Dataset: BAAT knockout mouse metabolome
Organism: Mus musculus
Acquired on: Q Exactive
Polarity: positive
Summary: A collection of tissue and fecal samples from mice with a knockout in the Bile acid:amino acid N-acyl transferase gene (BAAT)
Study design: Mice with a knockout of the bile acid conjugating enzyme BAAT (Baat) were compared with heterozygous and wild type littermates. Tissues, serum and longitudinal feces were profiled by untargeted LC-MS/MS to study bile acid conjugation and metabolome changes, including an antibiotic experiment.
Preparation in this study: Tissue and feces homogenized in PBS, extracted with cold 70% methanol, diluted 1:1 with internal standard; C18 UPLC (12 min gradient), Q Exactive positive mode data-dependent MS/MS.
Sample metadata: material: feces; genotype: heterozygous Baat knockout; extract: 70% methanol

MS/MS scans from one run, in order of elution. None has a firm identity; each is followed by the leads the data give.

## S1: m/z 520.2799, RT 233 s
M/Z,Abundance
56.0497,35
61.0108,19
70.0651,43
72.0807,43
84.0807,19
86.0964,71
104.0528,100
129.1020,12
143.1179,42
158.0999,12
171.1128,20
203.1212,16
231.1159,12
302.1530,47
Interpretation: Low-mass fragments fit 171.1128 C8H15N2O2+, 143.1179 C7H15N2O+, 129.1020 C6H13N2O+, 86.0964 C5H12N+, 84.0807 C5H10N+, 72.0807 C4H10N+, 70.0651 C4H8N+, 56.0497 C3H6N+. Candidate ion formulas, none certain: C22H42N5O7S+ 0.31.

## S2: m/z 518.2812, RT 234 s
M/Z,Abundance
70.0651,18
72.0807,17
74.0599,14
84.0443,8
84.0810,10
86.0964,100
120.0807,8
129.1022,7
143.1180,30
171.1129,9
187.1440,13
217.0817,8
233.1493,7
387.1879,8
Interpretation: Tentative composition C22H40N5O9+. This scan alone may not settle the call. (p = 0.73).
Peak assignments: 70.0651 C4H8N+ | 72.0807 C4H10N+ | 74.0599 C3H8NO+ | 84.0443 C4H6NO+ | 84.0810 C5H10N+ | 86.0964 C5H12N+ | 120.0807 C8H10N+ | 129.1022 C6H13N2O+ | 143.1180 C7H15N2O+ | 171.1129 C8H15N2O2+ | 187.1440 C9H19N2O2+ | 217.0817 C8H13N2O5+ | 233.1493 C10H21N2O4+ | 387.1879 C16H27N4O7+

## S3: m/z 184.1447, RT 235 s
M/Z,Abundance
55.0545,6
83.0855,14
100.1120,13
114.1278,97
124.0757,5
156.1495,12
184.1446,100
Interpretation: Ion C9H18N3O+, likely [M+H]+ of C9H17N3O; structure open. Likely class: Carboxylic acids and derivatives. (p = 0.89).
Peak assignments: 55.0545 C4H7+ | 83.0855 C6H11+ | 100.1120 C6H14N+ | 114.1278 C7H16N+ | 124.0757 C7H10NO+ | 156.1495 C8H18N3+ | 184.1446 C9H18N3O+ (precursor)
Possible structures for C9H17N3O [M+H]+ (probability): 0.16 CCCCCC1C(=O)N=C(N)N1C (in silico) | 0.84 none of these
